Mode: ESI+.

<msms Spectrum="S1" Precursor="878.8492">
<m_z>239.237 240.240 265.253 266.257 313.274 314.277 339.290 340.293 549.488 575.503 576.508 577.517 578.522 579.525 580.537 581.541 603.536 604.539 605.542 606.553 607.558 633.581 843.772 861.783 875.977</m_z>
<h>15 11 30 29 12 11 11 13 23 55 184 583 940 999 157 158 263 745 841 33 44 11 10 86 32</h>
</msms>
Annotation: Best ion formula, uncertain: C56H112NO5+. A better scan would help confirm this. It comes off at 10.6 min.

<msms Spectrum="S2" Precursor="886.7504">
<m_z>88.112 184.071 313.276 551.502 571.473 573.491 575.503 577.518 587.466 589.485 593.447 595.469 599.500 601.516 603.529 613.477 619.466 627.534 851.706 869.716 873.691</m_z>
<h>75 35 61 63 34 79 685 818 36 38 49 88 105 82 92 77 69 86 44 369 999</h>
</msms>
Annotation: The ion is C55H100NO7+. Likely class: Glycerolipids. It comes off at 9.8 min.
Peak formulas, by exact mass: 551.502 C35H67O4+; 575.503 C37H67O4+; 577.518 C37H69O4+; 599.500 C39H67O4+; 601.516 C39H69O4+; 627.534 C41H71O4+

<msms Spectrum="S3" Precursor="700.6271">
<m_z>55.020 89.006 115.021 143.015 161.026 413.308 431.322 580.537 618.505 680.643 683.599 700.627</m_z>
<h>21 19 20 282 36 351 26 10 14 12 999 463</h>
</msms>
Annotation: Tentatively octadecyl 3-(3-octadecoxy-3-oxopropyl)sulfanylpropanoate, CCCCCCCCCCCCCCCCCCOC(=O)CCSCCC(=O)OCCCCCCCCCCCCCCCCCC or a related isomer (C42H82O4S, [M+NH4]+). It comes off at 10.0 min.
Peak formulas, by exact mass: 143.015 C6H7O2S+; 683.599 C42H83O4S+ loss of NH3; 700.627 C42H86NO4S+ (precursor)
Structure candidates for C42H82O4S [M+NH4]+, most likely first: octadecyl 3-(3-octadecoxy-3-oxopropyl)sulfanylpropanoate, CCCCCCCCCCCCCCCCCCOC(=O)CCSCCC(=O)OCCCCCCCCCCCCCCCCCC: 0.52; CC(C)CCCCCCCCCCCCCCCOC(=O)CCSCCC(=O)OCCCCCCCCCCCCCCCC(C)C: 0.11; not listed: 0.37

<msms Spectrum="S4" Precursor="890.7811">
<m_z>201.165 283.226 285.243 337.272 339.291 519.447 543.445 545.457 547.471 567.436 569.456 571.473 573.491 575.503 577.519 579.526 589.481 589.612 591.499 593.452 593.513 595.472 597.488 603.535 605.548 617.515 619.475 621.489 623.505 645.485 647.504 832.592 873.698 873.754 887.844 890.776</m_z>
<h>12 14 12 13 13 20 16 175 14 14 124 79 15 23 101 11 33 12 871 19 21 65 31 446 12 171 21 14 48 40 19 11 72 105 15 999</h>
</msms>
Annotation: Best ion formula, uncertain: C55H104NO7+. It comes off at 9.6 min.
Peak formulas, by exact mass: 545.457 C35H61O4+; 577.519 C37H69O4+; 591.499 C37H67O5+; 603.535 C39H71O4+; 617.515 C39H69O5+; 873.754 C55H101O7+ loss of NH3; 890.776 C55H104NO7+ (precursor)

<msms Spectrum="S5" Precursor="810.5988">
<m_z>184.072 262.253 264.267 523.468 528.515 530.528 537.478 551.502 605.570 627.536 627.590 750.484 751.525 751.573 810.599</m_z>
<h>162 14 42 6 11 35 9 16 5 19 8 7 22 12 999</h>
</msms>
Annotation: A weak lead: PC 38:4, C46H84NO8P, [M+H]+. It comes off at 9.7 min.
Peak formulas, by exact mass: 184.072 C5H15NO4P+; 262.253 C18H32N+; 264.267 C18H34N+; 528.515 C36H66NO+; 530.528 C36H68NO+; 551.502 C35H67O4+; 627.536 C41H71O4+; 627.590 C39H79O5+; 751.525 C43H76O8P+ loss of C3H9N; 810.599 C46H85NO8P+ (precursor)

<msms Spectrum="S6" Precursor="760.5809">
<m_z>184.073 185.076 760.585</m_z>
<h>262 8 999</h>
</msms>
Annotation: Probably PC 34:1, C42H82NO8P, as [M+H]+. It comes off at 9.9 min.
Peak formulas, by exact mass: 184.073 C5H15NO4P+; 760.585 C42H83NO8P+ (precursor)

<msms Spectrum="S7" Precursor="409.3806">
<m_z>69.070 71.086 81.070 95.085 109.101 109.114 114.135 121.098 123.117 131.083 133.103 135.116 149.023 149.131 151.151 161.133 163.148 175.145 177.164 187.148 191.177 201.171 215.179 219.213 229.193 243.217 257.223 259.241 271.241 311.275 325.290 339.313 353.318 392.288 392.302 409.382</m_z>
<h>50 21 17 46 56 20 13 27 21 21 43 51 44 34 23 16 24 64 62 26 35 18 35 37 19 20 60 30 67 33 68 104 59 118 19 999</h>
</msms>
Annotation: Mass differences fit C4H8 to 353.318. Fragments with one fitting formula: 163.148 C12H19+, 161.133 C12H17+, 135.116 C10H15+, 123.117 C9H15+, 109.101 C8H13+, 95.085 C7H11+, 81.070 C6H9+, 71.086 C5H11+, 69.070 C5H9+. It comes off at 9.9 min.

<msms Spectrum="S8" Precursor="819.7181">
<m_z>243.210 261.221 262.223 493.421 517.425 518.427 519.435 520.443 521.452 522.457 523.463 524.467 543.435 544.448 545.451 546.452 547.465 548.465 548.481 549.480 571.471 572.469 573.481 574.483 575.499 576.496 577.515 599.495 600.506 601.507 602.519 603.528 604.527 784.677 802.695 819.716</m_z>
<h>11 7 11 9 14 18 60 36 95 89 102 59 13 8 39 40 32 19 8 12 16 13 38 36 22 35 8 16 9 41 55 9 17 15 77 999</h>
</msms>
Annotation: The ion is C50H95N2O6+. This ion alone may not settle the call. It comes off at 9.7 min.
Peak formulas, by exact mass: 243.210 C18H27+; 261.221 C18H29O+; 493.421 C26H57N2O6+; 517.425 C33H57O4+; 519.435 C28H59N2O6+; 521.452 C28H61N2O6+; 524.467 C32H62NO4+; 543.435 C30H59N2O6+; 545.451 C30H61N2O6+; 546.452 C34H60NO4+; 547.465 C30H63N2O6+; 548.465 C34H62NO4+; 549.480 C30H65N2O6+; 573.481 C32H65N2O6+; 574.483 C36H64NO4+; 576.496 C36H66NO4+; 577.515 C32H69N2O6+; 599.495 C34H67N2O6+; 601.507 C38H67NO4+•; 603.528 C34H71N2O6+; 604.527 C38H70NO4+; 784.677 C50H90NO5+ loss of H2O + NH3; 802.695 C50H92NO6+ loss of NH3; 819.716 C50H95N2O6+ (precursor)

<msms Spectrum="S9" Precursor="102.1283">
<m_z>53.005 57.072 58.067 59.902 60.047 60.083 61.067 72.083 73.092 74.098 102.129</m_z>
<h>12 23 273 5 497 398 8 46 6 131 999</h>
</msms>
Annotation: Best ion formula, uncertain: C6H16N+. Much of the strong signal is not assigned to this ion. It comes off at 9.6 min.

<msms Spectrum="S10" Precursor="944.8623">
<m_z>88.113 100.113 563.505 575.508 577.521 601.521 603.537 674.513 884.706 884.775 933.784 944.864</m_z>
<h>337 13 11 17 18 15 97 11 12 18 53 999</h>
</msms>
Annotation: Best ion formula, uncertain: C60H114NO6+. It comes off at 10.5 min.
Peak formulas, by exact mass: 577.521 C37H69O4+; 601.521 C39H69O4+; 603.537 C39H71O4+; 944.864 C60H114NO6+ (precursor)

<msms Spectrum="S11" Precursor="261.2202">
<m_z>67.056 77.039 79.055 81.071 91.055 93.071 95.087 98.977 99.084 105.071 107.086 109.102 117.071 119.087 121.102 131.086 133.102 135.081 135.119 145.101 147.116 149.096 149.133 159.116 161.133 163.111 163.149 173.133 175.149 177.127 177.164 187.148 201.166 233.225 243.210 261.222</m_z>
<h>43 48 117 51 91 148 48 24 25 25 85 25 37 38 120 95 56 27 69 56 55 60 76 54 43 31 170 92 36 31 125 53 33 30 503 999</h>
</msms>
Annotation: A weak lead: FA 18:3, C18H30O2, [M+H-H2O]+. It comes off at 10.3 min.
Peak formulas, by exact mass: 77.039 C6H5+; 107.086 C8H11+; 109.102 C8H13+; 117.071 C9H9+; 121.102 C9H13+; 131.086 C10H11+; 135.081 C9H11O+; 145.101 C11H13+; 147.116 C11H15+; 149.096 C10H13O+; 149.133 C11H17+; 161.133 C12H17+; 163.111 C11H15O+ loss of C7H14; 163.149 C12H19+ loss of C6H10O; 173.133 C13H17+ loss of C5H12O; 177.127 C12H17O+ loss of C6H12; 177.164 C13H21+ loss of C5H8O; 187.148 C14H19+ loss of C4H10O; 243.210 C18H27+ loss of H2O; 261.222 C18H29O+ (precursor)

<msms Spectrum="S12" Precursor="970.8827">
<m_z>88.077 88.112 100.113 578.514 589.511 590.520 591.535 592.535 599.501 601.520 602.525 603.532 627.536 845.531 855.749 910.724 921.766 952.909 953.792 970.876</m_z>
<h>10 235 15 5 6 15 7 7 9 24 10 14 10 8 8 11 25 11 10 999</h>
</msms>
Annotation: Best ion formula, uncertain: C62H116NO6+. It comes off at 10.5 min.
Peak formulas, by exact mass: 601.520 C39H69O4+; 603.532 C39H71O4+; 627.536 C41H71O4+; 970.876 C62H116NO6+ (precursor)

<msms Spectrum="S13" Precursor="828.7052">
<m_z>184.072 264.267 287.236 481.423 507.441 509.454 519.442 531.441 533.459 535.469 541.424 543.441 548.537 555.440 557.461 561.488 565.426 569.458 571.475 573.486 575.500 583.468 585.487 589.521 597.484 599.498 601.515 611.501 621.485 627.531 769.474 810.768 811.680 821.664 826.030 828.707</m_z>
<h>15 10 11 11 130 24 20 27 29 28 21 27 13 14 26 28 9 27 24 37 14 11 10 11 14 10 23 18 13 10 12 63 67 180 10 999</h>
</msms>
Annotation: Best ion formula, uncertain: C52H94NO6+. It comes off at 9.7 min.
Peak formulas, by exact mass: 264.267 C18H34N+; 287.236 C20H31O+; 481.423 C30H57O4+; 507.441 C32H59O4+; 509.454 C32H61O4+; 519.442 C33H59O4+; 531.441 C34H59O4+; 533.459 C34H61O4+; 535.469 C34H63O4+; 541.424 C35H57O4+; 543.441 C35H59O4+; 548.537 C36H70NO2+; 555.440 C36H59O4+; 561.488 C36H65O4+; 569.458 C37H61O4+; 571.475 C37H63O4+; 573.486 C37H65O4+; 575.500 C37H67O4+; 583.468 C38H63O4+; 585.487 C38H65O4+; 589.521 C38H69O4+; 597.484 C39H65O4+; 601.515 C39H69O4+; 611.501 C40H67O4+; 627.531 C41H71O4+; 811.680 C52H91O6+ loss of NH3; 828.707 C52H94NO6+ (precursor)

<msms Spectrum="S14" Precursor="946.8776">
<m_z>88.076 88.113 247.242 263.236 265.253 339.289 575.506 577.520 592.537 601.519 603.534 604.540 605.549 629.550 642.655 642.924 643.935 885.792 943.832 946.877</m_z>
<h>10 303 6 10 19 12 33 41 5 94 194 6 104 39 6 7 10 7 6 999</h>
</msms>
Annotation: Best ion formula, uncertain: C60H116NO6+. It comes off at 10.6 min.
Peak formulas, by exact mass: 265.253 C18H33O+; 575.506 C37H67O4+; 577.520 C37H69O4+; 603.534 C39H71O4+; 605.549 C39H73O4+; 946.877 C60H116NO6+ (precursor)

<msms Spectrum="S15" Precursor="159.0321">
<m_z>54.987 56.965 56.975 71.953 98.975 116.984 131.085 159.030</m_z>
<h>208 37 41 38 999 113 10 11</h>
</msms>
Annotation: Reads as inorganic or metal-containing ion. It comes off at 9.6 min.

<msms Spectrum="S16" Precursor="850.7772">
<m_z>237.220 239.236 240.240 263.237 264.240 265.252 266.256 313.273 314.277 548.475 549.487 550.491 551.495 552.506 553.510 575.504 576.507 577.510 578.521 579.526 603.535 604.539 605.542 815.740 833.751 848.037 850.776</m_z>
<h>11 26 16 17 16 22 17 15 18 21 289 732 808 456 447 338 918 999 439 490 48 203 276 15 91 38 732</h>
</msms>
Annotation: The ion is C53H102NO6+. The selected precursor is its M+2 isotope peak. It comes off at 10.4 min.

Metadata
Organism: Homo sapiens
Preparation in this study: Serum lipid extraction.
Study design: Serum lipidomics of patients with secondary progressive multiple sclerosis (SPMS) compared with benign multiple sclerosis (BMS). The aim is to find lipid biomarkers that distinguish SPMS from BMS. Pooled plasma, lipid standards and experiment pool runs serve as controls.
Sample metadata: clinical group: secondary progressive multiple sclerosis; material: serum; method: LC-QTOF positive mode
Study: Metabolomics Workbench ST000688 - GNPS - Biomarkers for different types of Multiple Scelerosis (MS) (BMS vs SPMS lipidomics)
